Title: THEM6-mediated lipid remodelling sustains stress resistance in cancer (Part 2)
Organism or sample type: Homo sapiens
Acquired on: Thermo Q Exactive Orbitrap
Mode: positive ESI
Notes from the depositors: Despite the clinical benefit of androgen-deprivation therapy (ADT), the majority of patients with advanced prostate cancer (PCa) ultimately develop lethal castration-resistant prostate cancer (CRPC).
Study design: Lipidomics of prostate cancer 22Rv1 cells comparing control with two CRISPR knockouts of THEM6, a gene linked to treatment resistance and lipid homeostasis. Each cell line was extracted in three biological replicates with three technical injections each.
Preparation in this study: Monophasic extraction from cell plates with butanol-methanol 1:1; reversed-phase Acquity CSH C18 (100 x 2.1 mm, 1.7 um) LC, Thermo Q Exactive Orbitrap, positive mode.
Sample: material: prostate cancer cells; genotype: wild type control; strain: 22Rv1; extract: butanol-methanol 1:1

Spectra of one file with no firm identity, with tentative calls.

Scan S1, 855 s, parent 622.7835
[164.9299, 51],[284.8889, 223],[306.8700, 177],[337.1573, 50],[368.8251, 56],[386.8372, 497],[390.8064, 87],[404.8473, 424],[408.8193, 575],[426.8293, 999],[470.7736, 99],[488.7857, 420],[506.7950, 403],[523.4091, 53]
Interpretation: Likely inorganic or metal-containing ion. Estimated probability 0.80.

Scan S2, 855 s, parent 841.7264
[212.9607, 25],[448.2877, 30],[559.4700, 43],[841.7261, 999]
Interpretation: Tentative composition C54H97O6+. This scan alone may not settle the call.

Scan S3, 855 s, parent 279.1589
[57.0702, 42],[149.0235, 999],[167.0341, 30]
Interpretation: Assigned ions: 149.0235 C8H5O3+, 57.0702 C4H9+. Tentatively MEHP, CCCCC(CC)COC(=O)c1ccccc1C(=O)O (C16H22O4, [M+H]+). Class: Benzene and substituted derivatives. Estimated probability 0.66.
Ranked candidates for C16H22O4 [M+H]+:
MEHP, CCCCC(CC)COC(=O)c1ccccc1C(=O)O (0.66)
Octyl hydrogen phthalate, CCCCCCCCOC(=O)c1ccccc1C(=O)O (0.04)
something else (0.30)

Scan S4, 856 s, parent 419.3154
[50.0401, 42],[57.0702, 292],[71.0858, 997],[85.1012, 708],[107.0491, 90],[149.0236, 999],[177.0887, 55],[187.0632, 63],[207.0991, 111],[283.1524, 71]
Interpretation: Formula candidates: C26H43O4+, score 0.84. Under C26H43O4+: peaks explained: 149.0236 C8H5O3+, 85.1012 C6H13+, 71.0858 C5H11+, 57.0702 C4H9+. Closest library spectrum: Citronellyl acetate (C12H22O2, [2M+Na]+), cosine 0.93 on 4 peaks; too weak to name it.

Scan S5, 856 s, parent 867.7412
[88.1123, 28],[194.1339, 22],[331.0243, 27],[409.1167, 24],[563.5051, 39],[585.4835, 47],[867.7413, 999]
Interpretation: The ion is C54H100NaO6+. This ion alone may not settle the call.

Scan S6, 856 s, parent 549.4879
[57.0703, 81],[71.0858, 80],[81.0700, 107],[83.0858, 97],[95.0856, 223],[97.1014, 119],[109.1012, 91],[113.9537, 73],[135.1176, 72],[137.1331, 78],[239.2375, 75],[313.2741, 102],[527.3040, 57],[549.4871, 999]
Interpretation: Main product ions: 97.1014 C7H13+, 95.0856 C7H11+. Tentative composition C35H65O4+. Estimated probability 0.65.

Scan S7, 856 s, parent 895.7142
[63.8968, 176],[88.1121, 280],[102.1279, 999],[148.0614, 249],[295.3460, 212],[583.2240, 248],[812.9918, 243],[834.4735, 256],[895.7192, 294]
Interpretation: Small ions: 102.1279 C6H16N+, 88.1121 C5H14N+. No confident formula. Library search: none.

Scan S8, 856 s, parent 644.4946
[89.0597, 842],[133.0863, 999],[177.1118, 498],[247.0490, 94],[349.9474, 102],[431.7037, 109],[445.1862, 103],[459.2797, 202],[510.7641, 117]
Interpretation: Fragments: 459.2797 C20H43O11+, 177.1118 C8H17O4+, 133.0863 C6H13O3+, 89.0597 C4H9O2+. C32H70NO11+; most likely C32H66O11 as [M+NH4]+. No structure assigned. Estimated probability 0.87.
Ranked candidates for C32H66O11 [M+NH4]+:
CCCCCCCCCCCCOCCOCCOCCOCCOCCOCCOCCOCCOCCOCCO (0.37)
CC(C)CC(C)CC(CC(C)C)OCCOCCOCCOCCOCCOCCOCCOCCOCCOCCO (0.06)
CCCCCCCCCCC(C)OCCOCCOCCOCCOCCOCCOCCOCCOCCOCCO (in silico) (0.04)
something else (0.53)

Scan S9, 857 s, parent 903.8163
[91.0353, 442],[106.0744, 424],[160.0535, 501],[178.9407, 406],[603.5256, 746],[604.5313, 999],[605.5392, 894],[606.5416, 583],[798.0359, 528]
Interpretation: Tentative composition C56H107N2O6+. This ion alone may not settle the call. Estimated probability 0.62.

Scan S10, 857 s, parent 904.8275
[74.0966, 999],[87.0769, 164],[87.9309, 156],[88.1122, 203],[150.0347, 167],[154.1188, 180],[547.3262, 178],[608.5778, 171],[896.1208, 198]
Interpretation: Small ions: 88.1122 C5H14N+, 74.0966 C4H12N+. No confident formula. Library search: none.

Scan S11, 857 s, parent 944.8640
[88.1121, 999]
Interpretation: Tentative composition C60H114NO6+. Estimated probability 0.80.

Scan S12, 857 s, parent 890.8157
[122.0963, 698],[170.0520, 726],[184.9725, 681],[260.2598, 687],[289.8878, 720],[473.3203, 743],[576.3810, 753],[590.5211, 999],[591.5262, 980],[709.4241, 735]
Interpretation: Tentative composition C56H108NO6+.

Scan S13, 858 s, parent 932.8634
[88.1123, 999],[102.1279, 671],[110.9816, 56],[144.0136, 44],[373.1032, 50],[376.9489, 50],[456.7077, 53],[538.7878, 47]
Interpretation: Tentative composition C59H114NO6+. Estimated probability 0.72.

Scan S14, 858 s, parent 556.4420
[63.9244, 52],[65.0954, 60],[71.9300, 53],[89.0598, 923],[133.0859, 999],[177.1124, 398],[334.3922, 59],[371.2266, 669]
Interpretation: Assigned ions: 371.2266 C16H35O9+, 177.1124 C8H17O4+, 133.0859 C6H13O3+, 89.0598 C4H9O2+. [M+NH4]+ of C28H58O9; probably Octaethylene glycol monododecyl ether, CCCCCCCCCCCCOCCOCCOCCOCCOCCOCCOCCOCCO or a near isomer. Estimated probability 0.75.
Ranked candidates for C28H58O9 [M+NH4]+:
Octaethylene glycol monododecyl ether, CCCCCCCCCCCCOCCOCCOCCOCCOCCOCCOCCOCCO (0.75)
something else (0.25)

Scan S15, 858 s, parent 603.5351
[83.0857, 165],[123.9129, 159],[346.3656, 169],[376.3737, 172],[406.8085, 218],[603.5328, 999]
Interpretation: Tentative composition C39H71O4+.

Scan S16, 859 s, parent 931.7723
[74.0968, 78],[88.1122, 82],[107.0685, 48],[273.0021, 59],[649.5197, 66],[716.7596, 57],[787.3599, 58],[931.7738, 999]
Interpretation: Tentative composition C59H104NaO6+. This scan alone may not settle the call.

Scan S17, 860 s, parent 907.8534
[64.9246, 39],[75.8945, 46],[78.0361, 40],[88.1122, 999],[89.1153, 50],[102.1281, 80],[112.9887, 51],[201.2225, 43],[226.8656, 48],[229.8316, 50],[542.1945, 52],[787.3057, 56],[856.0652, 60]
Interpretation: Tentative composition C57H112NO6+. The selected precursor is its M+1 isotope peak. Estimated probability 0.78.

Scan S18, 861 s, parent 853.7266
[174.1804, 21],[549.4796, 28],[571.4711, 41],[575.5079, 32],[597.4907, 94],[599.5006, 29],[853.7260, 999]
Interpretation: The ion is C53H98NaO6+. This scan alone may not settle the call.

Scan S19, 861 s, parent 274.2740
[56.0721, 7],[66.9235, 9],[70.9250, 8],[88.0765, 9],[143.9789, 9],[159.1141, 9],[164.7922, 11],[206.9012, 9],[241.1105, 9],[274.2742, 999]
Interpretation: Tentative composition C16H36NO2+.

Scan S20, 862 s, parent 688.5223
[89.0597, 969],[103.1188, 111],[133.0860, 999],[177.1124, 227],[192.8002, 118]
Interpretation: Main product ions: 177.1124 C8H17O4+, 133.0860 C6H13O3+, 89.0597 C4H9O2+. [M+NH4]+ of C34H70O12; a weak lead is CCCCCCCCCCCCOCCOCCOCCOCCOCCOCCOCCOCCOCCOCCOCCO or something close to it. Estimated probability 0.69.
Ranked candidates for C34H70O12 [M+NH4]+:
CCCCCCCCCCCCOCCOCCOCCOCCOCCOCCOCCOCCOCCOCCOCCO (0.69)
something else (0.31)

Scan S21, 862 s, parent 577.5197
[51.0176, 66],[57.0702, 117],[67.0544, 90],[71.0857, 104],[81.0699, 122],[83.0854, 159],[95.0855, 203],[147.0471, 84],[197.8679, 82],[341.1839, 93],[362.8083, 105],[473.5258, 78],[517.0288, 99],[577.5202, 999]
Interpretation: Fragments: 95.0855 C7H11+, 83.0854 C6H11+, 81.0699 C6H9+, 57.0702 C4H9+. Tentative composition C37H69O4+. Estimated probability 0.90.

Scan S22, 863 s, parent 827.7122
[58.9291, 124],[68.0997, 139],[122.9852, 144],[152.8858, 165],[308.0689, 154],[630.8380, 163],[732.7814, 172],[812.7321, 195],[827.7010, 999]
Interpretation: The ion is C51H96NaO6+. This scan alone may not settle the call.

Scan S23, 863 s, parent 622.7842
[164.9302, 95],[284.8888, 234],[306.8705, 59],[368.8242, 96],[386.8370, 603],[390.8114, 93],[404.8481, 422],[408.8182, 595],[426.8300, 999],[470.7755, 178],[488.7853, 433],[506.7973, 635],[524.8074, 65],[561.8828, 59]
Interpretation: Likely inorganic or metal-containing ion. Estimated probability 0.80.

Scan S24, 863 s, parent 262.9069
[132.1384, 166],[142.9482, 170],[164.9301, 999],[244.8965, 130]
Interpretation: Likely inorganic or metal-containing ion. Estimated probability 0.80.

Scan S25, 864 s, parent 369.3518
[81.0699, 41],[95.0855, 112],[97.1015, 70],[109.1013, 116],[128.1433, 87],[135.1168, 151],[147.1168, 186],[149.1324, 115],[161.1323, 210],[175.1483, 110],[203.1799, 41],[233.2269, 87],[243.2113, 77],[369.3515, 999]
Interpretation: Peaks explained: 161.1323 C12H17+, 147.1168 C11H15+, 135.1168 C10H15+, 109.1013 C8H13+. [M+H-2H2O]+ of C27H48O2; a weak lead is 5-beta-cholestan-3-beta,6-beta-diol, CC(C)CCCC(C)C1CCC2C3CC(O)C4CC(O)CCC4(C)C3CCC12C or something close to it. Class: Steroids and steroid derivatives. Estimated probability 0.66.
Ranked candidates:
Cholesterol, CC(C)CCCC(C)C1CCC2C3CC=C4CC(O)CCC4(C)C3CCC12C as [M+H-H2O]+ (0.30)
5-beta-cholestan-3-beta,6-beta-diol, CC(C)CCCC(C)C1CCC2C3CC(O)C4CC(O)CCC4(C)C3CCC12C as [M+H-2H2O]+ (0.05)
something else (0.65)

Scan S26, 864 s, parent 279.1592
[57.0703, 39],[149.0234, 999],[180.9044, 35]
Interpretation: C16H23O4+; most likely C16H22O4 as [M+H]+. No structure assigned. Estimated probability 0.77.
Ranked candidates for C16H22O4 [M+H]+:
Dibutyl phthalate, CCCCOC(=O)c1ccccc1C(=O)OCCCC (0.27)
Octyl hydrogen phthalate, CCCCCCCCOC(=O)c1ccccc1C(=O)O (0.10)
Diisobutyl phthalate, CC(C)COC(=O)c1ccccc1C(=O)OCC(C)C (0.08)
something else (0.55)

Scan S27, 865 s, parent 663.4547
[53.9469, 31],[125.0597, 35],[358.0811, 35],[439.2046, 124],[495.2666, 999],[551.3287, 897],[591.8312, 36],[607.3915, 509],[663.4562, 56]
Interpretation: Precursor loses C4H8 to 607.3915. Main product ions: 607.3915 C38H56O4P+, 551.3287 C34H48O4P+, 495.2666 C30H40O4P+. [M+H]+ of C42H63O4P, probably Tris(2,4-di-tert-butylphenyl)phosphate, CC(C)(C)c1ccc(OP(=O)(Oc2ccc(C(C)(C)C)cc2C(C)(C)C)Oc2ccc(C(C)(C)C)cc2C(C)(C)C)c(C(C)(C)C)c1. Class: Organic phosphoric acids and derivatives. Estimated probability 0.80.
Ranked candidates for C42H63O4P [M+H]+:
Tris(2,4-di-tert-butylphenyl)phosphate, CC(C)(C)c1ccc(OP(=O)(Oc2ccc(C(C)(C)C)cc2C(C)(C)C)Oc2ccc(C(C)(C)C)cc2C(C)(C)C)c(C(C)(C)C)c1 (0.80)
tris(3,5-ditert-butylphenyl) phosphate, CC(C)(C)c1cc(OP(=O)(Oc2cc(C(C)(C)C)cc(C(C)(C)C)c2)Oc2cc(C(C)(C)C)cc(C(C)(C)C)c2)cc(C(C)(C)C)c1 (0.04)
something else (0.16)

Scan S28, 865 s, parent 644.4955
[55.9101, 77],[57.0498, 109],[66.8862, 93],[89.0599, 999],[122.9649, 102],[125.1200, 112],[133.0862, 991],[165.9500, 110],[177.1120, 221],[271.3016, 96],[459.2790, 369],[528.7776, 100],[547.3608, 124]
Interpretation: Fragments: 459.2790 C20H43O11+, 177.1120 C8H17O4+, 133.0862 C6H13O3+, 89.0599 C4H9O2+. C32H70NO11+; most likely C32H66O11 as [M+NH4]+. No structure assigned. Estimated probability 0.86.
Ranked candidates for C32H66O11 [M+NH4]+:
CCCCCCCCCCCCOCCOCCOCCOCCOCCOCCOCCOCCOCCOCCO (0.37)
CC(C)CC(C)CC(CC(C)C)OCCOCCOCCOCCOCCOCCOCCOCCOCCOCCO (0.06)
CCCCCCCCCCC(C)OCCOCCOCCOCCOCCOCCOCCOCCOCCOCCO (in silico) (0.04)
something else (0.53)

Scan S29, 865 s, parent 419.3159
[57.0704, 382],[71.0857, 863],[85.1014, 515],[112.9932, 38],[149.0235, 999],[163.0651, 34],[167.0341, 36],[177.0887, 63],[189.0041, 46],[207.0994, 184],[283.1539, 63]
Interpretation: Formula candidates: C26H43O4+, score 0.77. The first would be C26H42O4 as [M+H]+. Under C26H43O4+: main product ions: 149.0235 C8H5O3+, 85.1014 C6H13+, 71.0857 C5H11+, 57.0704 C4H9+. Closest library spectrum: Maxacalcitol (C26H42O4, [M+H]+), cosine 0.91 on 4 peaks; too weak to name it.
